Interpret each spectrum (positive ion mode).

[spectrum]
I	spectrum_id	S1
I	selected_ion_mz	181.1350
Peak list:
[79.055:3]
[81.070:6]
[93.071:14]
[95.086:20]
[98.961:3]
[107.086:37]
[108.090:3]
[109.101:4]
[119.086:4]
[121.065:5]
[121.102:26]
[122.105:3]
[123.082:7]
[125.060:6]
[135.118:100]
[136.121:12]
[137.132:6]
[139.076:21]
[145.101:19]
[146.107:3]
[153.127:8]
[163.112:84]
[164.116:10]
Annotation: Tentative composition C10H17N2O+. This ion alone may not settle the call. It comes off at 313 s.

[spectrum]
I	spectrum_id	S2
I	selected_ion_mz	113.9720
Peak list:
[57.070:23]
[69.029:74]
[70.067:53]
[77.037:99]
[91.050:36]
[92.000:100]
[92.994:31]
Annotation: Reads as inorganic or metal-containing ion. A better scan would help confirm this. (p = 0.78). It comes off at 247 s.

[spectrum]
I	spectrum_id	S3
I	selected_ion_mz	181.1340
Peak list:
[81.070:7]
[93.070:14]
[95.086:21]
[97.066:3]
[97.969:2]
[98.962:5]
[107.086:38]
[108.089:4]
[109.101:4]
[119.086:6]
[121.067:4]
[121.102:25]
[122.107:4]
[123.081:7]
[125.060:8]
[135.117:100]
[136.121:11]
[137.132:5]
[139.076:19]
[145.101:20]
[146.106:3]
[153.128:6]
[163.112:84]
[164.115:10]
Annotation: Tentative composition C10H17N2O+. This ion alone may not settle the call. It comes off at 311 s.

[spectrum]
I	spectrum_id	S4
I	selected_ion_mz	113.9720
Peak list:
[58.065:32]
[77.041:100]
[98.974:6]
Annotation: Reads as inorganic or metal-containing ion. A better scan would help confirm this. (p = 0.78). It comes off at 259 s.

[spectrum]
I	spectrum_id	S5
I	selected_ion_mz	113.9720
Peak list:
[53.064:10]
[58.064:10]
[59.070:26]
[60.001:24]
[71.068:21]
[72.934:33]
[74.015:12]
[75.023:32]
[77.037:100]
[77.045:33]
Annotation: Reads as inorganic or metal-containing ion. A better scan would help confirm this. (p = 0.78). It comes off at 250 s.

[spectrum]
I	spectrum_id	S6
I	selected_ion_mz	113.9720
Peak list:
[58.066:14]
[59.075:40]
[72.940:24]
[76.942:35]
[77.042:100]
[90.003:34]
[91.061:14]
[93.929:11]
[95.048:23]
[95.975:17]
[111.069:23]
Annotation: Reads as inorganic or metal-containing ion. A better scan would help confirm this. (p = 0.78). It comes off at 255 s.

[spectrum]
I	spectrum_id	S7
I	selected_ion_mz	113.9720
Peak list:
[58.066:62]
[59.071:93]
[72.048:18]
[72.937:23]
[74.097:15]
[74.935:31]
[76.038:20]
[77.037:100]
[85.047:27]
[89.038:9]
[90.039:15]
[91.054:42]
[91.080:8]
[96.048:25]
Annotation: Reads as inorganic or metal-containing ion. A better scan would help confirm this. (p = 0.78). It comes off at 253 s.

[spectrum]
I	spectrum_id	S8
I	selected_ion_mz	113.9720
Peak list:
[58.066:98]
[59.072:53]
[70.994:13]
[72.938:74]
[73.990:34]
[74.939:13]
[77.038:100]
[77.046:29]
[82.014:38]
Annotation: Reads as inorganic or metal-containing ion. A better scan would help confirm this. (p = 0.78). It comes off at 258 s.

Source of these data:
Organism or sample type: Camellia sinensis
Material: green tea
Study: Interlaboratory Comparison of Untargeted Mass Spectrometry Data Uncovers Underlying Causes for Variability
MassIVE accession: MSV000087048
